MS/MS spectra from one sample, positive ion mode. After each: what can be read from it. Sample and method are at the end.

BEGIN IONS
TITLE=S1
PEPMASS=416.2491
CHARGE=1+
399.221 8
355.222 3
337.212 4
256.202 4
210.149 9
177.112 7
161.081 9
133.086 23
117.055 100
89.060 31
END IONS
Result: [M+NH4]+ of C17H34O10; a weak lead is COC(=O)COCCOCCOCCOCCOCCOCCOCCO or something close to it. Likely class: Carboxylic acids and derivatives. Estimated probability 0.52. Retention time: 4.4 min.
Peak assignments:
- 399.221 C17H35O10+ (loss of NH3)
- 210.149 C12H20NO2+
- 177.112 C8H17O4+
- 161.081 C7H13O4+
- 133.086 C6H13O3+
- 117.055 C5H9O3+
- 89.060 C4H9O2+
Candidates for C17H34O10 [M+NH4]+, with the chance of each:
- COC(=O)COCCOCCOCCOCCOCCOCCOCCO (0.38)
- other (0.62)

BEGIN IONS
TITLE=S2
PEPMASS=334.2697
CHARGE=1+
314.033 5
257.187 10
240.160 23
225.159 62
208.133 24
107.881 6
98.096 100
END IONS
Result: By mass alone: 98.096 C6H12N+. Tentative formulas, best first: C16H36N3O4+ (37% of fragment height). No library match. Retention time: 4.4 min.

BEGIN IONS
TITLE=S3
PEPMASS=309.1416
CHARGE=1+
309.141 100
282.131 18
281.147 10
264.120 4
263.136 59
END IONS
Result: Ion C13H22N2NaO5+, likely [M+Na]+ of C13H22N2O5; structure open. Likely class: Carboxylic acids and derivatives. Another ion of the same compound would help confirm this. Estimated probability 0.76. Retention time: 4.5 min.
Peak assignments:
- 309.141 precursor
- 282.131 C12H21NNaO5+ (loss of HCN)
- 281.147 C12H22N2NaO4+ (loss of CO)
- 264.120 C12H19NNaO4+ (loss of CH3NO)
- 263.136 C12H20N2NaO3+ (loss of CH2O2)

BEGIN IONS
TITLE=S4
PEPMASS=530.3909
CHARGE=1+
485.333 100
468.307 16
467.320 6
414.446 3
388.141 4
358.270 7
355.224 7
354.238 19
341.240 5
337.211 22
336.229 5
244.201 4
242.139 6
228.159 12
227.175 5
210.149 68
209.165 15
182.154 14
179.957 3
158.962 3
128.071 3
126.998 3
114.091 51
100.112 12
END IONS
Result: Mass differences fit C2H7N to 485.333. By mass alone: 114.091 C6H12NO+, 100.112 C6H14N+. Formula: undetermined. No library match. Retention time: 4.5 min.

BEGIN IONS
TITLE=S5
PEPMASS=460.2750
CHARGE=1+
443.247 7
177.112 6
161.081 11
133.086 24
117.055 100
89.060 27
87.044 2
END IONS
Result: [M+NH4]+ of C19H38O11, probably COC(=O)COCCOCCOCCOCCOCCOCCOCCOCCO. Likely class: Carboxylic acids and derivatives. Estimated probability 0.74. Retention time: 4.6 min.
Peak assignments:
- 443.247 C19H39O11+ (loss of NH3)
- 177.112 C8H17O4+ from *CCOCCOCCOCCO
- 161.081 C7H13O4+
- 133.086 C6H13O3+ from *CCOCCOCCO
- 117.055 C5H9O3+
- 89.060 C4H9O2+ from *CCOCCO
Candidates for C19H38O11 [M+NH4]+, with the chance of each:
- COC(=O)COCCOCCOCCOCCOCCOCCOCCOCCO (0.74)
- O=C(O)CCOCCOCCOCCOCCOCCOCCOCCOCCO (0.05)
- other (0.21)

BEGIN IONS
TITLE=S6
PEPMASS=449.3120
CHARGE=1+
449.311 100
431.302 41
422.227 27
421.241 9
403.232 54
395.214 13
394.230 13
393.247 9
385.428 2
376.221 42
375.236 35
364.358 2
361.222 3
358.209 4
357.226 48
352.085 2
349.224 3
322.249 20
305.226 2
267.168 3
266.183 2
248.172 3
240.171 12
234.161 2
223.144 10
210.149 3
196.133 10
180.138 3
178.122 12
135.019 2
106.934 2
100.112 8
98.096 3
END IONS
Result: Composition C24H41N4O4+; not identified further. A better scan would help confirm this. Retention time: 4.6 min.

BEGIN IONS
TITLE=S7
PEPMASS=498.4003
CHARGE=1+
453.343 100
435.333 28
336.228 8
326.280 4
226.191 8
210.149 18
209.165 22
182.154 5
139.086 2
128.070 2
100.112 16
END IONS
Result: Best ion formula, uncertain: C25H56NO8+. The call may need more than this one scan. Estimated probability 0.64. Retention time: 4.7 min.
Peak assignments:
- 453.343 C23H49O8+ (loss of C2H7N)
- 435.333 C23H47O7+ (loss of C2H9NO)
- 210.149 C12H20NO2+
- 182.154 C11H20NO+
Candidates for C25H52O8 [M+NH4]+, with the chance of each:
- CCCCCCCCCCCOCCOCCOCCOCCOCCOCCOCCO (0.35)
- other (0.65)

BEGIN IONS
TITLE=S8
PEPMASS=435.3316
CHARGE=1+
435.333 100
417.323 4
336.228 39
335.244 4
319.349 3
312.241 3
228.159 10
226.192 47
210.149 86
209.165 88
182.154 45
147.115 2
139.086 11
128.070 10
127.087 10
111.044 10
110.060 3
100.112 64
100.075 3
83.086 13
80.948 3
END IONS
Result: Ion C24H43N4O3+, likely [M+H]+ of C24H42N4O3; structure open. Estimated probability 0.74. Retention time: 4.7 min.
Peak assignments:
- 435.333 precursor
- 417.323 C24H41N4O2+ (loss of H2O)
- 336.228 C18H30N3O3+ (loss of C6H13N)
- 335.244 C18H31N4O2+
- 228.159 C12H22NO3+
- 226.192 C12H24N3O+
- 210.149 C12H20NO2+
- 209.165 C12H21N2O+
- 182.154 C11H20NO+
- 139.086 C7H11N2O+
- 128.070 C6H10NO2+
- 127.087 C6H11N2O+
- 111.044 C6H7O2+
- 100.112 C6H14N+
- 83.086 C6H11+

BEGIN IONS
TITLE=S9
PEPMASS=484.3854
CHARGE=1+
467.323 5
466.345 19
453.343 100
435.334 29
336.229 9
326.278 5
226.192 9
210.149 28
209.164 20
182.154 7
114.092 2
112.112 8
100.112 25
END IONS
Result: Mass differences fit CH5N to 453.343. By mass alone: 112.112 C7H14N+, 100.112 C6H14N+. Formula: undetermined. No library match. Retention time: 4.7 min.

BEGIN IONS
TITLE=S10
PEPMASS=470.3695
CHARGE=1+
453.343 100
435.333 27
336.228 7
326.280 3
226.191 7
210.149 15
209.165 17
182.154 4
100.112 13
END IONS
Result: [M+NH4]+ of C24H44N4O4; best candidate, uncertain: O=C1CCCCC(=O)NCCCCCCNC(=O)CCCCC(=O)NCCCCCCN1. Likely class: Lactams. Estimated probability 0.68. Retention time: 4.7 min.
Peak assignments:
- 453.343 C24H45N4O4+ (loss of NH3)
- 435.333 C24H43N4O3+ (loss of H2O + NH3)
- 226.191 C12H24N3O+
- 210.149 C12H20NO2+
- 209.165 C12H21N2O+
- 182.154 C11H20NO+
- 100.112 C6H14N+
Candidates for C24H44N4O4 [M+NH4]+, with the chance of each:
- O=C1CCCCC(=O)NCCCCCCNC(=O)CCCCC(=O)NCCCCCCN1 (0.68)
- other (0.32)

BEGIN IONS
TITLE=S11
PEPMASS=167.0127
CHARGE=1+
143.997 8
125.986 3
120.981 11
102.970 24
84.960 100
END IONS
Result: Reads as inorganic or metal-containing ion. Estimated probability 0.80. Retention time: 4.7 min.

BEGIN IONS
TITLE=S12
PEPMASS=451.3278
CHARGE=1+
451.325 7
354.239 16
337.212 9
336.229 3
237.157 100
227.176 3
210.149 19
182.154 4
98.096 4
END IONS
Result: Composition C24H43N4O4+; not identified further. A better scan would help confirm this. Retention time: 4.8 min.

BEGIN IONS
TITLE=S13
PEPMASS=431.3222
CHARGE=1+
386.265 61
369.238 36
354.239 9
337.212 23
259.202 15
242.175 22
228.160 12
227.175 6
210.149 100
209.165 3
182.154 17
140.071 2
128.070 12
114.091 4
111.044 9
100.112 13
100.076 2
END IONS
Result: Mass differences fit C2H7N to 386.265. By mass alone: 128.070 C6H10NO2+, 111.044 C6H7O2+, 100.112 C6H14N+. Tentative formulas, best first: C21H43N4O5+ (81% of fragment height). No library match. Retention time: 4.8 min.

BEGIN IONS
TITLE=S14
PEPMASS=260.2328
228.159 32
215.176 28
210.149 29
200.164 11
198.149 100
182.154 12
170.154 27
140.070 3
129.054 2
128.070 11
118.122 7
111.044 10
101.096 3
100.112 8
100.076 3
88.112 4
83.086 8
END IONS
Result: Mass differences fit C2H7N to 215.176. By mass alone: 170.154 C10H20NO+, 118.122 C6H16NO+, 100.112 C6H14N+, 83.086 C6H11+. Formula: undetermined. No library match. Retention time: 4.8 min.

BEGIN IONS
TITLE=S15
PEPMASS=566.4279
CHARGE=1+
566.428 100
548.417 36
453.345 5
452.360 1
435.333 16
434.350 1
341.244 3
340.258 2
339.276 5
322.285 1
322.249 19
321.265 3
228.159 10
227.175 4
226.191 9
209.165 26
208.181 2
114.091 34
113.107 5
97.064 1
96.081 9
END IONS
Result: [M+H]+ of C30H55N5O5; best candidate, uncertain: O=C1CCCCCNC(=O)CCCCCNC(=O)CCCCCNC(=O)CCCCCNC(=O)CCCCCN1. Estimated probability 0.58. Retention time: 4.9 min.
Peak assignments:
- 566.428 precursor
- 548.417 C30H54N5O4+ (loss of H2O)
- 435.333 C24H43N4O3+
- 341.244 C18H33N2O4+
- 340.258 C18H34N3O3+
- 339.276 C18H35N4O2+
- 322.249 C18H32N3O2+
- 321.265 C18H33N4O+
- 228.159 C12H22NO3+
- 227.175 C12H23N2O2+
- 226.191 C12H24N3O+
- 209.165 C12H21N2O+
- 208.181 C12H22N3+
- 114.091 C6H12NO+
- 113.107 C6H13N2+
- 96.081 C6H10N+
Candidates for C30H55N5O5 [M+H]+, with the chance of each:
- O=C1CCCCCNC(=O)CCCCCNC(=O)CCCCCNC(=O)CCCCCNC(=O)CCCCCN1 (0.58)
- other (0.42)

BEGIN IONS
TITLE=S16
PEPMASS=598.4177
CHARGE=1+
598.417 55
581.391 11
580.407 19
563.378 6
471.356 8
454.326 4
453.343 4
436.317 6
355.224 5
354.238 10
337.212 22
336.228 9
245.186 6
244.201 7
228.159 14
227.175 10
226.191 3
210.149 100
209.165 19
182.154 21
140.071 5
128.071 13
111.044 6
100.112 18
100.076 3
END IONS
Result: Ion C30H56N5O7+, likely [M+H]+ of C30H55N5O7; structure open. Estimated probability 0.89. Retention time: 4.9 min.
Peak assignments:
- 598.417 precursor
- 581.391 C30H53N4O7+ (loss of NH3)
- 580.407 C30H54N5O6+ (loss of H2O)
- 454.326 C24H44N3O5+
- 453.343 C24H45N4O4+
- 436.317 C24H42N3O4+
- 354.238 C18H32N3O4+
- 337.212 C18H29N2O4+
- 336.228 C18H30N3O3+
- 245.186 C12H25N2O3+
- 244.201 C12H26N3O2+
- 228.159 C12H22NO3+
- 227.175 C12H23N2O2+
- 210.149 C12H20NO2+
- 209.165 C12H21N2O+
- 182.154 C11H20NO+
- 140.071 C7H10NO2+
- 128.071 C6H10NO2+
- 111.044 C6H7O2+
- 100.112 C6H14N+

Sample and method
Acquired on: Q Exactive
Study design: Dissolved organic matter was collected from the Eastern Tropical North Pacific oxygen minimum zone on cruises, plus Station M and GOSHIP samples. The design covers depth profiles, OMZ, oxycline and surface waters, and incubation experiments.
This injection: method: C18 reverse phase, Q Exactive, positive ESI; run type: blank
Data set: Lab ETNP 2017 and 2018
Tags: DOM, marine metabolomes
Repository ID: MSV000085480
